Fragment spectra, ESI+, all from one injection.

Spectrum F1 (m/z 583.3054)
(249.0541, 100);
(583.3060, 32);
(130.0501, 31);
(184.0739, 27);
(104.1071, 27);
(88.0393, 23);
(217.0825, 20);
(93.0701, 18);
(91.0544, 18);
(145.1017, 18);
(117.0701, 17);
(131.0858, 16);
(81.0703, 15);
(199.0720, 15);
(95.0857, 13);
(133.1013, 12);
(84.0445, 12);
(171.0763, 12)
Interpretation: Small ions: 171.0763 C7H11N2O3+, 145.1017 C11H13+, 133.1013 C10H13+, 131.0858 C10H11+, 130.0501 C5H8NO3+, 117.0701 C9H9+, 104.1071 C5H14NO+, 95.0857 C7H11+, 93.0701 C7H9+, 91.0544 C7H7+, 88.0393 C3H6NO2+, 84.0445 C4H6NO+, 81.0703 C6H9+. No formula scored well. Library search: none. Retention 9.0 min.

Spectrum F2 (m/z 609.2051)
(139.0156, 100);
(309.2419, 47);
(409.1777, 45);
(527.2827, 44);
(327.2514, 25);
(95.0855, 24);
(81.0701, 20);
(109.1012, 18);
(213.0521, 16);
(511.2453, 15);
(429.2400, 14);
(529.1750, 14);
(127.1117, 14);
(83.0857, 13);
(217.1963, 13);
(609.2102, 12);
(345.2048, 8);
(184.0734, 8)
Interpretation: Small ions: 127.1117 C8H15O+, 109.1012 C8H13+, 95.0855 C7H11+, 83.0857 C6H11+, 81.0701 C6H9+. No formula scored well. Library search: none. Retention 9.0 min.

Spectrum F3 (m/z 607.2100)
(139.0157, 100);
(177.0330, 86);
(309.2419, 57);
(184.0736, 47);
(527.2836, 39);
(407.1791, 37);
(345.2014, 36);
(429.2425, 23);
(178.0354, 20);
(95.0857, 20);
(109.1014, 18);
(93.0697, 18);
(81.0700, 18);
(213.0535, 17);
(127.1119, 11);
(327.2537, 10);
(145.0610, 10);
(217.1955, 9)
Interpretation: Small ions: 145.0610 C5H9N2O3+, 127.1119 C8H15O+, 109.1014 C8H13+, 95.0857 C7H11+, 93.0697 C7H9+, 81.0700 C6H9+. No formula scored well. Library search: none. Retention 9.0 min.

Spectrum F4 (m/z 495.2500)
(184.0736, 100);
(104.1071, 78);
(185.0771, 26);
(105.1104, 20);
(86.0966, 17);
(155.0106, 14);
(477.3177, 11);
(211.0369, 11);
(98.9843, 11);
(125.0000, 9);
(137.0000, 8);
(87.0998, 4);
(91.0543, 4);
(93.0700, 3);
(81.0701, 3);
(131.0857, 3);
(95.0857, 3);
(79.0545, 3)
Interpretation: Small ions: 104.1071 C5H14NO+, 86.0966 C5H12N+. Ranked ion formulas (unconfirmed): C23H40N2NaO6S+, score 0.16. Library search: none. Retention 9.9 min.

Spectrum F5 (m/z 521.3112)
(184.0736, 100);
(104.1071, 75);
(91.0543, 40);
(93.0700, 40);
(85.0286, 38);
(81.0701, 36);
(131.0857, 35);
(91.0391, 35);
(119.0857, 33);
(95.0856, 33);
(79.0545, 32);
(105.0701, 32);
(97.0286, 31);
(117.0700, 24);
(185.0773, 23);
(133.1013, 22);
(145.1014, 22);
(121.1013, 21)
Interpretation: Small ions: 145.1014 C11H13+, 133.1013 C10H13+, 131.0857 C10H11+, 121.1013 C9H13+, 119.0857 C9H11+, 117.0700 C9H9+, 105.0701 C8H9+, 104.1071 C5H14NO+, 97.0286 C5H5O2+, 95.0856 C7H11+, 93.0700 C7H9+, 91.0543 C7H7+, 91.0391 C3H7O3+, 85.0286 C4H5O2+, 81.0701 C6H9+, 79.0545 C6H7+. No formula scored well. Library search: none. Retention 10.1 min.

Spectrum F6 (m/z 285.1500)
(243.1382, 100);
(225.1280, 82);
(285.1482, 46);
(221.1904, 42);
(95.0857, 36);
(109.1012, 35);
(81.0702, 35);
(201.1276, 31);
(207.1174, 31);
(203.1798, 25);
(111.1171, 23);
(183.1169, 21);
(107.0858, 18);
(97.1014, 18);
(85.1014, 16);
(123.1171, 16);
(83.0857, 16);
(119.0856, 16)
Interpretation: Precursor loses C2H4O2 to 225.1280. Small ions: 123.1171 C9H15+, 119.0856 C9H11+, 111.1171 C8H15+, 109.1012 C8H13+, 107.0858 C8H11+, 97.1014 C7H13+, 95.0857 C7H11+, 85.1014 C6H13+, 83.0857 C6H11+, 81.0702 C6H9+. No formula scored well. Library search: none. Retention 9.3 min.

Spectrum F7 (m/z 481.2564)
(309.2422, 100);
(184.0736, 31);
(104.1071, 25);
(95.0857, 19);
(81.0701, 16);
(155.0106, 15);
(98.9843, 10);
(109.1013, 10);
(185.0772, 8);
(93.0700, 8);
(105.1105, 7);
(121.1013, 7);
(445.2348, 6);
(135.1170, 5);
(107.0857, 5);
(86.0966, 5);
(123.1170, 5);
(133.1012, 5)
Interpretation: Small ions: 135.1170 C10H15+, 133.1012 C10H13+, 123.1170 C9H15+, 121.1013 C9H13+, 109.1013 C8H13+, 107.0857 C8H11+, 104.1071 C5H14NO+, 95.0857 C7H11+, 93.0700 C7H9+, 86.0966 C5H12N+, 81.0701 C6H9+. No formula scored well. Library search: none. Retention 9.6 min.

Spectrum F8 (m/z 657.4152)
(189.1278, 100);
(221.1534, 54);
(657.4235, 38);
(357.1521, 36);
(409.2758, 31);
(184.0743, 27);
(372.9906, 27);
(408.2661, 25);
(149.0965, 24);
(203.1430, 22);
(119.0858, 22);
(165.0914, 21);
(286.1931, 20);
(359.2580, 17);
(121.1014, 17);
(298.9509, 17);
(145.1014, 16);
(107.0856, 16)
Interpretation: Best ion formula, uncertain: C42H57O6+. Retention 9.8 min.
Peak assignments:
- 107.0856 C8H11+
- 119.0858 C9H11+
- 121.1014 C9H13+
- 145.1014 C11H13+
- 149.0965 C10H13O+
- 165.0914 C10H13O2+
- 189.1278 C13H17O+
- 203.1430 C14H19O+
- 221.1534 C14H21O2+
- 286.1931 C19H26O2+•
- 359.2580 C23H35O3+
- 408.2661 C27H36O3+•
- 657.4235 C42H57O6+ (precursor)

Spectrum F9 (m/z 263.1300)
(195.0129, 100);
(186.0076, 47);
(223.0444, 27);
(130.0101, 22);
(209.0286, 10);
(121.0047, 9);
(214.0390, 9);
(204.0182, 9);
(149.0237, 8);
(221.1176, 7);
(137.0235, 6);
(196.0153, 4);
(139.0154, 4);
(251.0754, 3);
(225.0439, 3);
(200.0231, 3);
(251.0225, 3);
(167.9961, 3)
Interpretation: Reads as calcium adduct ion (CaC12H24O2Na+). Retention 8.9 min.

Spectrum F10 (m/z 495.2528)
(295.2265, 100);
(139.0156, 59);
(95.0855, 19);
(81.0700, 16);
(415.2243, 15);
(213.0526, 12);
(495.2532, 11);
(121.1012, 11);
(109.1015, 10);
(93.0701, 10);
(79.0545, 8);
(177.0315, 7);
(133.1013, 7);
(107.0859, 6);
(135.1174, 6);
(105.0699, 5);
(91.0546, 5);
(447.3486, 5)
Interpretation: Small ions: 135.1174 C10H15+, 133.1013 C10H13+, 121.1012 C9H13+, 109.1015 C8H13+, 107.0859 C8H11+, 105.0699 C8H9+, 95.0855 C7H11+, 93.0701 C7H9+, 91.0546 C7H7+, 81.0700 C6H9+, 79.0545 C6H7+. No formula scored well. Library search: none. Retention 9.2 min.

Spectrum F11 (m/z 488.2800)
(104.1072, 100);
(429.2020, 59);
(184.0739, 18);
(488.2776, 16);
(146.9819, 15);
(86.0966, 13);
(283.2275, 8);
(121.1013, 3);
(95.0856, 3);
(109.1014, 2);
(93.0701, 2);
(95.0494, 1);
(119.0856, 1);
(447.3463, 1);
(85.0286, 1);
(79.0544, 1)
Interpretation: Small ions: 104.1072 C5H14NO+, 86.0966 C5H12N+. No formula scored well. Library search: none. Retention 9.2 min.

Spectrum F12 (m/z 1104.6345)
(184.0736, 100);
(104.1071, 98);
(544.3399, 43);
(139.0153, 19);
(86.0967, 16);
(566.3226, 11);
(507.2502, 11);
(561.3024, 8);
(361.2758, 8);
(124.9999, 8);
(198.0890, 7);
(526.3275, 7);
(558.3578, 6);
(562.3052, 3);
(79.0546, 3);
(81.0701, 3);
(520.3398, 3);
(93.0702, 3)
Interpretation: Small ions: 104.1071 C5H14NO+, 86.0967 C5H12N+. No formula scored well. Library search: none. Retention 10.0 min.

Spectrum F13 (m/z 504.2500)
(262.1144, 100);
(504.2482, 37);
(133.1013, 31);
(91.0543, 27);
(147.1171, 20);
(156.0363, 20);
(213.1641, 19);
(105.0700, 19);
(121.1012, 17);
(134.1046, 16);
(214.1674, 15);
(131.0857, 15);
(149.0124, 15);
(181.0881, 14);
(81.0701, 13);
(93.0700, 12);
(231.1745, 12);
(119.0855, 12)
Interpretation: Small ions: 147.1171 C11H15+, 133.1013 C10H13+, 131.0857 C10H11+, 121.1012 C9H13+, 119.0855 C9H11+, 105.0700 C8H9+, 93.0700 C7H9+, 91.0543 C7H7+, 81.0701 C6H9+. No formula scored well. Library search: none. Retention 9.3 min.

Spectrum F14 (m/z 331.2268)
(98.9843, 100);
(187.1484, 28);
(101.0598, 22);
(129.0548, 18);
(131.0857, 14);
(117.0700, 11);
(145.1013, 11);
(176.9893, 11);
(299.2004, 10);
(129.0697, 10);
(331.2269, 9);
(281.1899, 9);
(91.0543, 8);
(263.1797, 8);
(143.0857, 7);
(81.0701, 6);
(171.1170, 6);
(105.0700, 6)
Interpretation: The ion is C21H31O3+. Some main peaks are unassigned, so the spectrum may be mixed. Retention 9.3 min.

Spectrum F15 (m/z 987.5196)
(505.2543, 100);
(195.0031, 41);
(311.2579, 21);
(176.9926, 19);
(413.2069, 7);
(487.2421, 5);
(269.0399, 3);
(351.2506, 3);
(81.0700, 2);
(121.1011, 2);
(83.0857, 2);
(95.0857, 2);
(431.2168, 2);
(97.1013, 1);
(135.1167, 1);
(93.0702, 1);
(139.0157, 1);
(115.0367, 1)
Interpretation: Best ion formula, uncertain: C44H86NaO18P2+. Retention 10.0 min.
Peak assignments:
- 176.9926 C3H7NaO5P+
- 195.0031 C3H9NaO6P+
- 311.2579 C19H35O3+
- 413.2069 C19H35NaO6P+

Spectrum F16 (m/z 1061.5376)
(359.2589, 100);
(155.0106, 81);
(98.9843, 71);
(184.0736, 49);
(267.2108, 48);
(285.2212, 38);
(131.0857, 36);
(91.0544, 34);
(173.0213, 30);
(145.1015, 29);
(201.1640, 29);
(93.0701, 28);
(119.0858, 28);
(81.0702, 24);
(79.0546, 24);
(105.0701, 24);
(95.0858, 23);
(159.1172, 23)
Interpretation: Small ions: 159.1172 C12H15+, 145.1015 C11H13+, 131.0857 C10H11+, 119.0858 C9H11+, 105.0701 C8H9+, 95.0858 C7H11+, 93.0701 C7H9+, 91.0544 C7H7+, 81.0702 C6H9+, 79.0546 C6H7+. No formula scored well. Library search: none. Retention 9.9 min.

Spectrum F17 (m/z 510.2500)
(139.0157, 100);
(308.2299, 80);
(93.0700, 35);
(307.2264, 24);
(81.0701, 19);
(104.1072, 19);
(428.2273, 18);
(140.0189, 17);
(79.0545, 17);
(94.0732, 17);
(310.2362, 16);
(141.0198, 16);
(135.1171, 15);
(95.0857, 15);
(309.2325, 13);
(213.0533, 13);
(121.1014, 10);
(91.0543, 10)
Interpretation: Small ions: 135.1171 C10H15+, 121.1014 C9H13+, 104.1072 C5H14NO+, 95.0857 C7H11+, 93.0700 C7H9+, 91.0543 C7H7+, 81.0701 C6H9+, 79.0545 C6H7+. No formula scored well. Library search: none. Retention 9.2 min.

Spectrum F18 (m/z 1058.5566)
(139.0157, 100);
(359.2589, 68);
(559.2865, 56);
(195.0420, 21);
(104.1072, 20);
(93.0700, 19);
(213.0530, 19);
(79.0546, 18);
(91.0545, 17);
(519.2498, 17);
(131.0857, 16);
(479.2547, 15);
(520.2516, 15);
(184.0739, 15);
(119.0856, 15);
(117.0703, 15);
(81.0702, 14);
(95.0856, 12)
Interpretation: Small ions: 131.0857 C10H11+, 119.0856 C9H11+, 117.0703 C9H9+, 104.1072 C5H14NO+, 95.0856 C7H11+, 93.0700 C7H9+, 91.0545 C7H7+, 81.0702 C6H9+, 79.0546 C6H7+. No formula scored well. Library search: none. Retention 9.8 min.

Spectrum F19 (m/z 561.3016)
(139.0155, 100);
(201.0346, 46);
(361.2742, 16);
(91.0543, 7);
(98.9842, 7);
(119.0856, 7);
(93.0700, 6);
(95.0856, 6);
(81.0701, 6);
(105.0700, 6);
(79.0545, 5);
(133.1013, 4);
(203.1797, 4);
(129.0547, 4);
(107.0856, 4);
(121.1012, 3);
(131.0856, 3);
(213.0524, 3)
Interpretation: Small ions: 119.0856 C9H11+, 105.0700 C8H9+, 95.0856 C7H11+, 93.0700 C7H9+, 91.0543 C7H7+, 81.0701 C6H9+, 79.0545 C6H7+. No formula scored well. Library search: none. Retention 9.9 min.

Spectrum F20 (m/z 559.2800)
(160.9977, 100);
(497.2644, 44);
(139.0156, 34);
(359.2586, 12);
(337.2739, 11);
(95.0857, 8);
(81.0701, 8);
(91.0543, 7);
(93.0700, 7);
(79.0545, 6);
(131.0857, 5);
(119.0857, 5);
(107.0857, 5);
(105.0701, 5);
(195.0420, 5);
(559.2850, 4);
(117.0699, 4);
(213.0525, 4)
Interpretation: Small ions: 131.0857 C10H11+, 95.0857 C7H11+, 93.0700 C7H9+, 91.0543 C7H7+, 81.0701 C6H9+, 79.0545 C6H7+. Ranked ion formulas (unconfirmed): C29H45NaO7P+, score 0.16. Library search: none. Retention 9.9 min.

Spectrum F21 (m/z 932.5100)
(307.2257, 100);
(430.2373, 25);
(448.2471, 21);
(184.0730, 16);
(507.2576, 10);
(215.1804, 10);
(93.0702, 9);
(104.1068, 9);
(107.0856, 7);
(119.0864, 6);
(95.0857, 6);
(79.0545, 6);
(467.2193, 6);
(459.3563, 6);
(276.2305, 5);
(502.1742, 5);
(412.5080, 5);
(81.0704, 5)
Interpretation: Small ions: 107.0856 C8H11+, 104.1068 C5H14NO+, 95.0857 C7H11+, 93.0702 C7H9+, 79.0545 C6H7+. No formula scored well. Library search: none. Retention 9.2 min.

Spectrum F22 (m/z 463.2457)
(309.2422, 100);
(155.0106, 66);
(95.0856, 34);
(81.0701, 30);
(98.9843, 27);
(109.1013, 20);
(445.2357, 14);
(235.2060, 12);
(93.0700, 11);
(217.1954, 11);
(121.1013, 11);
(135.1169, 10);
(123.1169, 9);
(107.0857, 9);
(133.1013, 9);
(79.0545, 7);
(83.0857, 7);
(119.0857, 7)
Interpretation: Best ion formula, uncertain: C22H40O8P+. Retention 9.6 min.
Peak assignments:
- 79.0545 C6H7+
- 81.0701 C6H9+
- 83.0857 C6H11+
- 93.0700 C7H9+
- 95.0856 C7H11+
- 98.9843 H4O4P+
- 107.0857 C8H11+
- 109.1013 C8H13+
- 119.0857 C9H11+
- 121.1013 C9H13+
- 123.1169 C9H15+
- 133.1013 C10H13+
- 135.1169 C10H15+
- 155.0106 C3H8O5P+
- 217.1954 C16H25+
- 235.2060 C16H27O+
- 309.2422 C19H33O3+
- 445.2357 C22H38O7P+

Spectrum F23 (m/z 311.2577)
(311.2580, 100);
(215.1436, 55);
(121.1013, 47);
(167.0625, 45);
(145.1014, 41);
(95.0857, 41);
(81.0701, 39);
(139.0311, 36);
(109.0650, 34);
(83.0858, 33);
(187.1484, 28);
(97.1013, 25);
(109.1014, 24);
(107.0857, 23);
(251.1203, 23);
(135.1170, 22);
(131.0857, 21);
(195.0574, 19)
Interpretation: Best ion formula, uncertain: C19H35O3+. This scan alone may not settle the call. Retention 10.2 min.
Peak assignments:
- 81.0701 C6H9+
- 83.0858 C6H11+
- 95.0857 C7H11+
- 97.1013 C7H13+
- 107.0857 C8H11+
- 109.0650 C7H9O+
- 109.1014 C8H13+
- 121.1013 C9H13+
- 131.0857 C10H11+
- 135.1170 C10H15+
- 145.1014 C11H13+
- 311.2580 C19H35O3+ (precursor)

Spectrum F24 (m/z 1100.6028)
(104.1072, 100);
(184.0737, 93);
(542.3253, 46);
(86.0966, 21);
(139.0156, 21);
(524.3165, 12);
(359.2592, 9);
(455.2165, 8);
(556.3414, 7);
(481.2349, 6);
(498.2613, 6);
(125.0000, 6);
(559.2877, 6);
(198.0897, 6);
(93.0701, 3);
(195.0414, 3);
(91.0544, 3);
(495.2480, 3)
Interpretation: Small ions: 104.1072 C5H14NO+, 86.0966 C5H12N+. No formula scored well. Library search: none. Retention 9.8 min.

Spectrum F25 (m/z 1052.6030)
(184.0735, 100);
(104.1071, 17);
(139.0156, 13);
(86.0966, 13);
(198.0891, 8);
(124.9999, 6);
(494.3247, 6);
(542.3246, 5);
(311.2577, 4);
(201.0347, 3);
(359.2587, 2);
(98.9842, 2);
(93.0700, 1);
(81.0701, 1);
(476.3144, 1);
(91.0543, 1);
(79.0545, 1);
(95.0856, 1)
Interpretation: Small ions: 104.1071 C5H14NO+, 86.0966 C5H12N+. No formula scored well. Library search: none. Retention 9.7 min.

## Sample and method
Organism: Pseudo-nitzschia hasleana
Acquired on: Q-Exactive
Run details: material: culture dissolved organic matter; extract: unfiltered
Title: Pseudonitzschia Metabolomes
Keywords: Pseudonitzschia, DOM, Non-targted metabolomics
